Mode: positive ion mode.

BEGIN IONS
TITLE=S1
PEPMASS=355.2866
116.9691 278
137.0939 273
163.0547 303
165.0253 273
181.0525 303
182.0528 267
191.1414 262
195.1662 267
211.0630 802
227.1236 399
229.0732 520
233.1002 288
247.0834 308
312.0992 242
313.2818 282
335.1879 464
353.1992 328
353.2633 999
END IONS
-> Tentative composition C21H39O4+. A better scan would help confirm this. Retention time: 400 s.

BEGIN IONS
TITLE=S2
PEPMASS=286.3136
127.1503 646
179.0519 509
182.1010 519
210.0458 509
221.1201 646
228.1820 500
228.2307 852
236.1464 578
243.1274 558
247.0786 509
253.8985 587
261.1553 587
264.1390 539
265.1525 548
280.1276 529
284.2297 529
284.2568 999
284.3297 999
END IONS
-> Tentative composition C18H40NO+. A better scan would help confirm this. Retention time: 409 s.

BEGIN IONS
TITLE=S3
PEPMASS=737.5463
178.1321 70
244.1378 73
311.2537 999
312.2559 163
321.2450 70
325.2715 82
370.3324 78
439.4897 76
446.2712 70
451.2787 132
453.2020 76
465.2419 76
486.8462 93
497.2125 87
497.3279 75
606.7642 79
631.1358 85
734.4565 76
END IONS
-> Tentative composition C38H78N2O9P+. Some main peaks are unassigned, so the spectrum may be mixed. Retention time: 438 s.

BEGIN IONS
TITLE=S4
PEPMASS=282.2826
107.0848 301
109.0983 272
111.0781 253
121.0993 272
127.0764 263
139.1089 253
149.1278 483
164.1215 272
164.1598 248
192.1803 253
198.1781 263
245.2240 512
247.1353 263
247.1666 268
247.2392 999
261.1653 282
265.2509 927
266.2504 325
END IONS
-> Tentative composition C18H36NO+. A better scan would help confirm this. Retention time: 488 s.

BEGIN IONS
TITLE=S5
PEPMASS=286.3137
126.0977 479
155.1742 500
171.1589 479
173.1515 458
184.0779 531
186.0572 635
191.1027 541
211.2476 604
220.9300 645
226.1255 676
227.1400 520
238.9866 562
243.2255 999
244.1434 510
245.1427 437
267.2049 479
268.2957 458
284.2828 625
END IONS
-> Tentative composition C18H40NO+. A better scan would help confirm this. Retention time: 507 s.

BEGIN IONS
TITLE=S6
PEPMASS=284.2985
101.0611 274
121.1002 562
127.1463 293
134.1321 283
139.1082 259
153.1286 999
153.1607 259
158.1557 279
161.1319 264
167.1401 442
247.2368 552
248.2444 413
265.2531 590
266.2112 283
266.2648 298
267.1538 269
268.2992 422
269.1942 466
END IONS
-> Tentative composition C18H38NO+. A better scan would help confirm this. Retention time: 546 s.

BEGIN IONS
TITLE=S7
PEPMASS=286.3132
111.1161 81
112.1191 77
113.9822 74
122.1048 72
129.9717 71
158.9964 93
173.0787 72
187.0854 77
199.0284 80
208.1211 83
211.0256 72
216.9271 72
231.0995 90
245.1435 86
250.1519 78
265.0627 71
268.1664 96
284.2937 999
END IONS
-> Composition C18H40NO+; not identified further. A better scan would help confirm this. Retention time: 550 s.

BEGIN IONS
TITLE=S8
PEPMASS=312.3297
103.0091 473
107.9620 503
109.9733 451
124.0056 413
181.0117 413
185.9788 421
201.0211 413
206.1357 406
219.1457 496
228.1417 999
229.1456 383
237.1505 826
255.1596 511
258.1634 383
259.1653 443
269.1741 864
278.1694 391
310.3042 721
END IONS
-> Tentative composition C20H42NO+. A better scan would help confirm this. Some main peaks are unassigned, so the spectrum may be mixed. Retention time: 581 s.

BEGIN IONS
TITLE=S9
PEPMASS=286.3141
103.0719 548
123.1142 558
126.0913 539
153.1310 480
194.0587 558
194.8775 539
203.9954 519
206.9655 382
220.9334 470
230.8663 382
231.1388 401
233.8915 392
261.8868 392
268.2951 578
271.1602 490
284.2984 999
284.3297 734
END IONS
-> Composition C18H40NO+; not identified further. A better scan would help confirm this. Retention time: 601 s.

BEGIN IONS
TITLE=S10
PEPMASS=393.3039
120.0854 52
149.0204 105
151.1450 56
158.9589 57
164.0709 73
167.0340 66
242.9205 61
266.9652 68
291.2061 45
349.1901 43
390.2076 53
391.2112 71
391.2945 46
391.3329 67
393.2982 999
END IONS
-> Tentative composition C24H41O4+. A better scan would help confirm this. Retention time: 611 s.

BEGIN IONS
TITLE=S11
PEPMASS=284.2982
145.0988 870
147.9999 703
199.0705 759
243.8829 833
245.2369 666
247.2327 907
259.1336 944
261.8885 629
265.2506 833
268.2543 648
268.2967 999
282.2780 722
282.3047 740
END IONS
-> Tentative composition C18H38NO+. A better scan would help confirm this. Retention time: 625 s.

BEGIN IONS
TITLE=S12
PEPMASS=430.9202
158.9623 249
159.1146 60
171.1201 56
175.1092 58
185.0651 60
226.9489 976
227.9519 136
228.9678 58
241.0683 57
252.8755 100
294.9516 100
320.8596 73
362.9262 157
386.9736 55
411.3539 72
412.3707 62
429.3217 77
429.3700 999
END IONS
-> Likely inorganic or metal-containing ion. A better scan would help confirm this. Confidence 0.60. Retention time: 641 s.

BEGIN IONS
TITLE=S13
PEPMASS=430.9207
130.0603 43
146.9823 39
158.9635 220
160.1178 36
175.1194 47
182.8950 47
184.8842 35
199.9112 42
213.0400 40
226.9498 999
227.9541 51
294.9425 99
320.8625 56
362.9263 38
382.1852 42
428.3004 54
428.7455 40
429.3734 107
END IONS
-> Likely inorganic or metal-containing ion. A better scan would help confirm this. Confidence 0.55. Retention time: 664 s.

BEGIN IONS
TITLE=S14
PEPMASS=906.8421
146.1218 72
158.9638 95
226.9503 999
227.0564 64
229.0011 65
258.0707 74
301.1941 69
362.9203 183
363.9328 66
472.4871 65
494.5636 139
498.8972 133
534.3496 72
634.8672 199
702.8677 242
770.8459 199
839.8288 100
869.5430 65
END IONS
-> Tentative composition C57H112NO6+. A better scan would help confirm this. Some main peaks are unassigned, so the spectrum may be mixed. Retention time: 665 s.

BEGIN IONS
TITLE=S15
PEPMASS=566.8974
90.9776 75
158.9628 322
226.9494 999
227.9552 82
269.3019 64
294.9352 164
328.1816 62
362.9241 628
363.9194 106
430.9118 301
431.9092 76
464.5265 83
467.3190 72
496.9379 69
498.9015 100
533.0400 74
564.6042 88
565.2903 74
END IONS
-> Likely inorganic or metal-containing ion. Confidence 0.80. Retention time: 667 s.

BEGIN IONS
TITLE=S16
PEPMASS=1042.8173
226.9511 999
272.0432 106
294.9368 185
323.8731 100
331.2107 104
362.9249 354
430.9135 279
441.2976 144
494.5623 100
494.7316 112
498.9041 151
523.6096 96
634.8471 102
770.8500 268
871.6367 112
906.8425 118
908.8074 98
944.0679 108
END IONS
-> Tentative composition C64H109NNaO8+. Another ion of the same compound would help confirm this. Some main peaks are unassigned, so the spectrum may be mixed. Retention time: 672 s.

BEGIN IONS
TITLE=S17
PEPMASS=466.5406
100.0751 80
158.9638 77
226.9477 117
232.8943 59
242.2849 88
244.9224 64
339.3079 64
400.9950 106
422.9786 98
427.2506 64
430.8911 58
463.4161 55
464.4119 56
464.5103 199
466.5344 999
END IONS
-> Tentative composition C32H68N+. A better scan would help confirm this. Retention time: 682 s.

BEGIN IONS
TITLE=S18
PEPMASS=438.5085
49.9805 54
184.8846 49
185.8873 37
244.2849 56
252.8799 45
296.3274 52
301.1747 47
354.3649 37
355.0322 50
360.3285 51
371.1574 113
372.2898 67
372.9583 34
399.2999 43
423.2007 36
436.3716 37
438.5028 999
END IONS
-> Tentative composition C30H64N+. A better scan would help confirm this. Retention time: 694 s.

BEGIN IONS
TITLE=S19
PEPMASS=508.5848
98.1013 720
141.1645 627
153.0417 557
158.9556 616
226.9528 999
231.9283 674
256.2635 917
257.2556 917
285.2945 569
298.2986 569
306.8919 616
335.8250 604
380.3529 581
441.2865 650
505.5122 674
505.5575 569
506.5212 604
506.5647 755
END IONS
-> Tentative composition C35H74N+. A better scan would help confirm this. Retention time: 698 s.

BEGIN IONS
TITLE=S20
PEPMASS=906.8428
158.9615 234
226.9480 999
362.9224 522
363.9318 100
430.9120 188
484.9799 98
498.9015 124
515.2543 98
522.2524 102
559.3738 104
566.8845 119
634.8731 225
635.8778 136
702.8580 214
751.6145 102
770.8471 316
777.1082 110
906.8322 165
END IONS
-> Tentative composition C57H112NO6+. A better scan would help confirm this. Some main peaks are unassigned, so the spectrum may be mixed. Retention time: 698 s.

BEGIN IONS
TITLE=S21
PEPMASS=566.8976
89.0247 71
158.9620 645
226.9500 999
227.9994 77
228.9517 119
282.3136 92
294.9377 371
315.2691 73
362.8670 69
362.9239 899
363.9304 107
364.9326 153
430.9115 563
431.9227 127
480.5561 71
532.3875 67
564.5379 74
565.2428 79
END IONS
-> Likely inorganic or metal-containing ion. Confidence 0.80. Retention time: 699 s.

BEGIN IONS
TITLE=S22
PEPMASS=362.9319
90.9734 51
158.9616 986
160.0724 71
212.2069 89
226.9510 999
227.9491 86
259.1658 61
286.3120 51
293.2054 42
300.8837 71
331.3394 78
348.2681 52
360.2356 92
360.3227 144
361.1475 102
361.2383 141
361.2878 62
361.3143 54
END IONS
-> Likely inorganic or metal-containing ion. Confidence 0.80. Retention time: 701 s.

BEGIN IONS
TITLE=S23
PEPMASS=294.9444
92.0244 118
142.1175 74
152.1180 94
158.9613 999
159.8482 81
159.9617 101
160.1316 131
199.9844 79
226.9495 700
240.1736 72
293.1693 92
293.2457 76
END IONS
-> Likely inorganic or metal-containing ion. Confidence 0.80. Retention time: 712 s.

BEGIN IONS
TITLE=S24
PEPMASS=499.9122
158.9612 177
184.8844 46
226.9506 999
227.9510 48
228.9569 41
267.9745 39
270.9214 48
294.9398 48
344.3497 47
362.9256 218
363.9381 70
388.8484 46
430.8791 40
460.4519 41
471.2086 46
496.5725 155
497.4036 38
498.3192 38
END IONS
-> Likely inorganic or metal-containing ion. Confidence 0.80. Retention time: 728 s.

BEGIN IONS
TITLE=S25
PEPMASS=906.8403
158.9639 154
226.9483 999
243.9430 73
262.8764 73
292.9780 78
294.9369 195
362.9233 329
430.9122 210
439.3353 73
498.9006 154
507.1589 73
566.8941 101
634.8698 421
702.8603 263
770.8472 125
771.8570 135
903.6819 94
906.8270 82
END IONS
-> Tentative composition C57H112NO6+. A better scan would help confirm this. Some main peaks are unassigned, so the spectrum may be mixed. Retention time: 729 s.

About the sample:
Organism or sample type: Cyanobacteria
MS platform: maXis
Preparation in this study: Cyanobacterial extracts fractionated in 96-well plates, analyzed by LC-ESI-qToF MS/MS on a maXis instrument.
Method: LC-ESI-qToF MS/MS, maXis
Study: Cyanobacteria
